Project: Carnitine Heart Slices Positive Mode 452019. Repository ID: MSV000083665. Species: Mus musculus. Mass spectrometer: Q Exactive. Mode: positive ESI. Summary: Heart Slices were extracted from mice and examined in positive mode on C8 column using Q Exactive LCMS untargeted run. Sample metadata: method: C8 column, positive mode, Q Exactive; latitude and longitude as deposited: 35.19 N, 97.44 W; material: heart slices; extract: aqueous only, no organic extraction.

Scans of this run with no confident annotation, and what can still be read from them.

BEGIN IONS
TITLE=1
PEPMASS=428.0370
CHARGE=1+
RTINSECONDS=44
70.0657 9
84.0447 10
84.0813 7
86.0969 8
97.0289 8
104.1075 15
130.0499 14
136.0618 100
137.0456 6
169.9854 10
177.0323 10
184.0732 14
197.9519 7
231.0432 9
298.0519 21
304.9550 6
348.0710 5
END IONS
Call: By mass alone: 130.0499 C5H8NO3+, 104.1075 C5H14NO+, 97.0289 C5H5O2+, 86.0969 C5H12N+, 84.0813 C5H10N+, 84.0447 C4H6NO+, 70.0657 C4H8N+. Possible markers: 104.1075 (choline). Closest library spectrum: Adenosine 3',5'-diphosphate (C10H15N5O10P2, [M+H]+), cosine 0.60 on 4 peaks; too weak to name it.

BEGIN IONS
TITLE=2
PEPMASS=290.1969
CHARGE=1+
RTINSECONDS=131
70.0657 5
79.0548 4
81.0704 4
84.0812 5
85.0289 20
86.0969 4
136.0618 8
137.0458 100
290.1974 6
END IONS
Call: Tentative composition C14H28NO5+. This ion alone may not settle the call.
Peaks:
  290.1974 C14H28NO5+ precursor
  137.0458 C4H9O5+ (loss of C10H19N)
  136.0618 C4H10NO4+ (loss of C10H18O)
  86.0969 C5H12N+
  85.0289 C4H5O2+
  84.0812 C5H10N+
  81.0704 C6H9+
  79.0548 C6H7+
  70.0657 C4H8N+

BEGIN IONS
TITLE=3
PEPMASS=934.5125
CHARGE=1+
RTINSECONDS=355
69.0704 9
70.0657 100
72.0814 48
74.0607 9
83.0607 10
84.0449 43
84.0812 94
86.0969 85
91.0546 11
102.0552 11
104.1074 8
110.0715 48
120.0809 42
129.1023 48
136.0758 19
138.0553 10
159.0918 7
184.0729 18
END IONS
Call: By mass alone: 159.0918 C10H11N2+, 138.0553 C7H8NO2+, 120.0809 C8H10N+, 110.0715 C5H8N3+, 104.1074 C5H14NO+, 102.0552 C4H8NO2+, 91.0546 C7H7+, 86.0969 C5H12N+, 84.0812 C5H10N+, 84.0449 C4H6NO+, 83.0607 C4H7N2+, 74.0607 C3H8NO+, 72.0814 C4H10N+, 70.0657 C4H8N+, 69.0704 C5H9+. Possible markers: 120.0809 (phenylalanine immonium), 110.0715 (histidine immonium), 84.0812 (lysine or pipecolate immonium).

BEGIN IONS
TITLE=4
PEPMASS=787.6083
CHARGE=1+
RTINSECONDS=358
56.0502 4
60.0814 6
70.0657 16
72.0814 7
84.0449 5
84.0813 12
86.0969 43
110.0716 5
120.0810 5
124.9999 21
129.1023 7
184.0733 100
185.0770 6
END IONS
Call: By mass alone: 120.0810 C8H10N+, 110.0716 C5H8N3+, 86.0969 C5H12N+, 84.0813 C5H10N+, 72.0814 C4H10N+, 70.0657 C4H8N+, 60.0814 C3H10N+. Possible markers: 70.0657 (proline immonium).

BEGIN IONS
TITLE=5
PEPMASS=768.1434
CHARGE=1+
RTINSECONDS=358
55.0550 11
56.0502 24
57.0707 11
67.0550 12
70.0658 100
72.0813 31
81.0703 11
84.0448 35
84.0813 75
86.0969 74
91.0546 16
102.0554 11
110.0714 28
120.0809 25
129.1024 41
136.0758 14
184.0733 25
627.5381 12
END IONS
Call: By mass alone: 120.0809 C8H10N+, 110.0714 C5H8N3+, 102.0554 C4H8NO2+, 91.0546 C7H7+, 86.0969 C5H12N+, 84.0813 C5H10N+, 84.0448 C4H6NO+, 81.0703 C6H9+, 72.0813 C4H10N+, 70.0658 C4H8N+, 67.0550 C5H7+, 57.0707 C4H9+, 56.0502 C3H6N+, 55.0550 C4H7+. Possible markers: 120.0809 (phenylalanine immonium), 110.0714 (histidine immonium), 91.0546 (benzyl or tropylium).

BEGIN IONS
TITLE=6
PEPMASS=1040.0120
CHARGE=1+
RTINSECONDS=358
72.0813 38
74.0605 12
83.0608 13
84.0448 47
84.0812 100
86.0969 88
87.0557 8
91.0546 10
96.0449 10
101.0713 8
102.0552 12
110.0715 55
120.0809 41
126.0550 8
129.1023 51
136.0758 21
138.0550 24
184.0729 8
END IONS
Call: By mass alone: 120.0809 C8H10N+, 110.0715 C5H8N3+, 102.0552 C4H8NO2+, 101.0713 C4H9N2O+, 96.0449 C5H6NO+, 91.0546 C7H7+, 87.0557 C3H7N2O+, 86.0969 C5H12N+, 84.0812 C5H10N+, 84.0448 C4H6NO+, 83.0608 C4H7N2+, 74.0605 C3H8NO+, 72.0813 C4H10N+. Possible markers: 120.0809 (phenylalanine immonium), 110.0715 (histidine immonium), 84.0812 (lysine or pipecolate immonium).

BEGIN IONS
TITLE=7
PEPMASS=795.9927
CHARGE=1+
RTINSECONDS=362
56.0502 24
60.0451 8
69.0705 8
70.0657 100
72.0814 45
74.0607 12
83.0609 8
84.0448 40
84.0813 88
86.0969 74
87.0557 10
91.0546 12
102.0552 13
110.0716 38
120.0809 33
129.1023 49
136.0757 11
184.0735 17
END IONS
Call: By mass alone: 120.0809 C8H10N+, 110.0716 C5H8N3+, 102.0552 C4H8NO2+, 91.0546 C7H7+, 87.0557 C3H7N2O+, 86.0969 C5H12N+, 84.0813 C5H10N+, 84.0448 C4H6NO+, 83.0609 C4H7N2+, 74.0607 C3H8NO+, 72.0814 C4H10N+, 70.0657 C4H8N+, 69.0705 C5H9+, 60.0451 C2H6NO+, 56.0502 C3H6N+. Possible markers: 120.0809 (phenylalanine immonium), 110.0716 (histidine immonium), 84.0813 (lysine or pipecolate immonium).

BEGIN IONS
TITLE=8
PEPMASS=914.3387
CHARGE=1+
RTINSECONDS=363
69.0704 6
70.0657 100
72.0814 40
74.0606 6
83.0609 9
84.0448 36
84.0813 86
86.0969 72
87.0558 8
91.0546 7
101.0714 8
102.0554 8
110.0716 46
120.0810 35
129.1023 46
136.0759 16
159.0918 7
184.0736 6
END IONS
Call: By mass alone: 159.0918 C10H11N2+, 120.0810 C8H10N+, 110.0716 C5H8N3+, 102.0554 C4H8NO2+, 101.0714 C4H9N2O+, 91.0546 C7H7+, 87.0558 C3H7N2O+, 86.0969 C5H12N+, 84.0813 C5H10N+, 84.0448 C4H6NO+, 83.0609 C4H7N2+, 74.0606 C3H8NO+, 72.0814 C4H10N+, 70.0657 C4H8N+, 69.0704 C5H9+. Possible markers: 120.0810 (phenylalanine immonium), 110.0716 (histidine immonium), 84.0813 (lysine or pipecolate immonium).

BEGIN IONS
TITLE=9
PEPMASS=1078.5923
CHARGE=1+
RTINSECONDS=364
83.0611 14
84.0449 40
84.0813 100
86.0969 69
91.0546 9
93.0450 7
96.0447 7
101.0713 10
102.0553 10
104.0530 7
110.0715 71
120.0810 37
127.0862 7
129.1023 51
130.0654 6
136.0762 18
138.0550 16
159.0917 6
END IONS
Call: By mass alone: 159.0917 C10H11N2+, 136.0762 C8H10NO+, 130.0654 C9H8N+, 120.0810 C8H10N+, 110.0715 C5H8N3+, 102.0553 C4H8NO2+, 101.0713 C4H9N2O+, 96.0447 C5H6NO+, 93.0450 C5H5N2+, 91.0546 C7H7+, 86.0969 C5H12N+, 84.0813 C5H10N+, 84.0449 C4H6NO+, 83.0611 C4H7N2+. Possible markers: 136.0762 (tyrosine immonium), 120.0810 (phenylalanine immonium), 110.0715 (histidine immonium).
